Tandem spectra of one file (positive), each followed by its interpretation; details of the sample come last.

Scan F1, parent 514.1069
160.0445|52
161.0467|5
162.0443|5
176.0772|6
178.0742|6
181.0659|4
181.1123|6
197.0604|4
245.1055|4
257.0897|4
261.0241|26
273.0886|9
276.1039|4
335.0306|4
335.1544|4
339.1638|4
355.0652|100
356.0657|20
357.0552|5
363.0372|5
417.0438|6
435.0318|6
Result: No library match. Formula candidates: C16H26N3O12P2+ (100% of fragment height). Observed at 3.8 min.

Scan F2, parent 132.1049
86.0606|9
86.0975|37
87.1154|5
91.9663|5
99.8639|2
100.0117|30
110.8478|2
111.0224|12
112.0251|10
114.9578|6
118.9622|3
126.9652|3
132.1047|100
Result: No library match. No formula scored well. Fragments with one fitting formula: 86.0975 C5H12N+. Observed at 3.8 min.

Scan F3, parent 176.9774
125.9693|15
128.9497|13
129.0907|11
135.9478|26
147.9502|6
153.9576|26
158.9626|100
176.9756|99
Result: Reads as inorganic or metal-containing ion. Estimated probability 0.80. Observed at 3.8 min.

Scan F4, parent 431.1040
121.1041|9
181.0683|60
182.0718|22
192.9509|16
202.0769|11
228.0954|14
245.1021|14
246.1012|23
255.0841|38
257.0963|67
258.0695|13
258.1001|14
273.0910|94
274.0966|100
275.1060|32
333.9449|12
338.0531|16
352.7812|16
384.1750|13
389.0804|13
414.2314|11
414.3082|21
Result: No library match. Formula candidates: C19H19N4O6S+ (81% of fragment height). Observed at 4.7 min.

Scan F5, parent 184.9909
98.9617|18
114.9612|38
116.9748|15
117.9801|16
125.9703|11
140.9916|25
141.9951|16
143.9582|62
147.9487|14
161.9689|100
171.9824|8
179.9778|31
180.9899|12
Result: Reads as inorganic or metal-containing ion. Estimated probability 0.80. Observed at 4.9 min.

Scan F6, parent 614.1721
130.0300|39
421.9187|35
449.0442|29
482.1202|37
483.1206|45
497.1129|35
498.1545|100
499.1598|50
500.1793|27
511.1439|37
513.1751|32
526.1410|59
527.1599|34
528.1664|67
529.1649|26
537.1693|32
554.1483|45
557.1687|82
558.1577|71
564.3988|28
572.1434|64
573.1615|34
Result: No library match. No formula scored well. Precursor loses C2H4O2 to 554.1483, C3H2O3 to 528.1664. Observed at 5.2 min.

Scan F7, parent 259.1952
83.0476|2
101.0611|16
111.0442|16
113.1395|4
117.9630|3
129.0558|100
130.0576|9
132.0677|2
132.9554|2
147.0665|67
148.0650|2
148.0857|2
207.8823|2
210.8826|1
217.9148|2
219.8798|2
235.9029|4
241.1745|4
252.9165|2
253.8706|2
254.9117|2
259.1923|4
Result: Likely formula C14H26O4 ([M+H]+, ion C14H27O4+). This scan alone may not settle the call. Estimated probability 0.85. Observed at 5.4 min.
Fragment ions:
- m/z 259.1923 C14H27O4+ (precursor)
- m/z 147.0665 C6H11O4+
- m/z 129.0558 C6H9O3+
- m/z 111.0442 C6H7O2+
- m/z 101.0611 C5H9O2+

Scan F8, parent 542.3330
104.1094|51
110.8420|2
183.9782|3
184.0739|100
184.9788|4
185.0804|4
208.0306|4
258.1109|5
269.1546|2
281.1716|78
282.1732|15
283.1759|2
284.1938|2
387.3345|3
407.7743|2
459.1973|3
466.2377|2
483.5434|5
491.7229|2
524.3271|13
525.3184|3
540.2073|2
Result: A weak lead: LPC 20:5, C28H48NO7P, [M+H]+. Observed at 5.5 min.

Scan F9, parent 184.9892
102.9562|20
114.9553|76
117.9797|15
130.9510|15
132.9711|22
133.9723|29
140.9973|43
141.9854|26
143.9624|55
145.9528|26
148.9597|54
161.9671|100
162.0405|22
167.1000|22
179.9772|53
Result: Reads as inorganic or metal-containing ion. This scan alone may not settle the call. Estimated probability 0.74. Observed at 5.5 min.

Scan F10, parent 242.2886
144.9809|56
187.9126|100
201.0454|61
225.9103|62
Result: Best ion formula, uncertain: C16H36N+. This scan alone may not settle the call. Observed at 5.6 min.

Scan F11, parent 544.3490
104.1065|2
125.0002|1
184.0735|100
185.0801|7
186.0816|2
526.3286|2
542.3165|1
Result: A weak lead: LPC 20:4, C28H50NO7P, [M+H]+. Estimated probability 0.53. Observed at 5.7 min.
Fragment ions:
- m/z 185.0801 C9H13O4+
- m/z 184.0735 C5H15NO4P+

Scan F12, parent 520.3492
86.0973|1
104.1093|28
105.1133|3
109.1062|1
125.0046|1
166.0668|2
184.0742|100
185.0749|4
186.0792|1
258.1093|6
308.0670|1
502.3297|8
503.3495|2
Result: Likely formula C26H50NO7P ([M+H]+, ion C26H51NO7P+). Likely class: Glycerophospholipids. Estimated probability 0.98. Observed at 5.8 min.
Fragment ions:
- m/z 502.3297 C26H49NO6P+ (H2O lost)
- m/z 258.1093 C8H21NO6P+
- m/z 184.0742 C5H15NO4P+

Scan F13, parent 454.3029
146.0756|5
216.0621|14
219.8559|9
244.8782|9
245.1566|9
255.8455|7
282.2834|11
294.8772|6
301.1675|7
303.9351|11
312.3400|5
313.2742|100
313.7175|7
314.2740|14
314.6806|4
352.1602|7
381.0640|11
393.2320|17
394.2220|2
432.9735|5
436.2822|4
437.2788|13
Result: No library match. No formula scored well. Observed at 5.8 min.

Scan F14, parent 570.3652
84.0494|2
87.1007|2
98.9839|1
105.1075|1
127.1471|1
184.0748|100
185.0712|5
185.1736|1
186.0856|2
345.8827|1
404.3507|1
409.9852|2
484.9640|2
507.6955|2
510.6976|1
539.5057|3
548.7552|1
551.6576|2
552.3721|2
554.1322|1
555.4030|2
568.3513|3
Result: Likely formula C30H52NO7P ([M+H]+, ion C30H53NO7P+). Likely class: Glycerophospholipids. This scan alone may not settle the call. Estimated probability 0.79. Observed at 5.8 min.

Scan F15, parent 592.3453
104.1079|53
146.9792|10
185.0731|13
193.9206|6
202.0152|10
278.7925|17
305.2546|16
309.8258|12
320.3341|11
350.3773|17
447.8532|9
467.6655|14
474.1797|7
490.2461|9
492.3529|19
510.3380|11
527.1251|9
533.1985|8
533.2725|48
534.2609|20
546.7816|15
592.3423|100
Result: Best ion formula, uncertain: C30H52NNaO7P+. Another ion of the same compound would help confirm this. Observed at 5.9 min.

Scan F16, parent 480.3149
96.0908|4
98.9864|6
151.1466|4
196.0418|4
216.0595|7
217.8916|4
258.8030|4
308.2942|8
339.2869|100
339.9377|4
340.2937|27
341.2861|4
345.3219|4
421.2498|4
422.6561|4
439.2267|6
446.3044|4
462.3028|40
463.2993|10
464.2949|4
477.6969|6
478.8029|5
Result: Best ion formula, uncertain: C23H47NO7P+. Observed at 6.0 min.

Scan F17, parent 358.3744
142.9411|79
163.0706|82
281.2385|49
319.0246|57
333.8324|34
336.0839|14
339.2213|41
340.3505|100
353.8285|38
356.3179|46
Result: Best ion formula, uncertain: C22H48NO2+. This scan alone may not settle the call. Observed at 6.0 min.

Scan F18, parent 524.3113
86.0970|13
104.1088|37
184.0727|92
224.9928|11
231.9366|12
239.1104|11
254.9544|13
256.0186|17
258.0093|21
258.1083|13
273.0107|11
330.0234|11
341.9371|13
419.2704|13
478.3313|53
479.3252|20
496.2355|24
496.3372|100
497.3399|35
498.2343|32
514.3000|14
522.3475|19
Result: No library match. No formula scored well. Fragments with one fitting formula: 104.1088 C5H14NO+, 86.0970 C5H12N+. Observed at 6.0 min.

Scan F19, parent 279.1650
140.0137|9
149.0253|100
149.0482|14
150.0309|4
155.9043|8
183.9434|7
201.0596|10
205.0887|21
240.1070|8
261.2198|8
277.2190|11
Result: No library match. Formula candidates: C13H27O4S+ (48% of fragment height). Observed at 6.1 min.

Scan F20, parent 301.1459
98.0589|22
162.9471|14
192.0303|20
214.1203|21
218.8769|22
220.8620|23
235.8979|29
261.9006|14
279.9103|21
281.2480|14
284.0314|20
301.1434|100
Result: Best ion formula, uncertain: C16H22NaO4+. Another ion of the same compound would help confirm this. Much of the strong signal is not assigned to this ion. Observed at 6.1 min.

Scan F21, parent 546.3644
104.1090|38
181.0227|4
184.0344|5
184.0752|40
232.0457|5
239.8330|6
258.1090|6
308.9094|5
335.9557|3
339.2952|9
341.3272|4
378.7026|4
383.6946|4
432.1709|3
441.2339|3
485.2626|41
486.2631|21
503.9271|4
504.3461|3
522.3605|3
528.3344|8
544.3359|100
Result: Best ion formula, uncertain: C28H53NO7P+. This scan alone may not settle the call. Observed at 6.1 min.

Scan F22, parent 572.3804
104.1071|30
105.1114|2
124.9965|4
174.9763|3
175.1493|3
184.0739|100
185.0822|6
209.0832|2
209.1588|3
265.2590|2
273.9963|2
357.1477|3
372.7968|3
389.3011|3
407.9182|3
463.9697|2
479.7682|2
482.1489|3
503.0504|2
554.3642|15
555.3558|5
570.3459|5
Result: A weak lead: LPC 22:4, C30H54NO7P, [M+H]+. Estimated probability 0.50. Observed at 6.3 min.
Fragment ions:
- m/z 554.3642 C30H53NO6P+ (H2O lost)
- m/z 185.0822 C9H13O4+
- m/z 184.0739 C5H15NO4P+
- m/z 104.1071 C5H14NO+

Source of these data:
Source: Homo sapiens
MS platform: maXis
Study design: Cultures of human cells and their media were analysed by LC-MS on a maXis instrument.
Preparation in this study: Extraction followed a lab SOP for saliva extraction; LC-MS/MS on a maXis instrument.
Material: cell culture
Method: maXis
Study: Human cell cultures
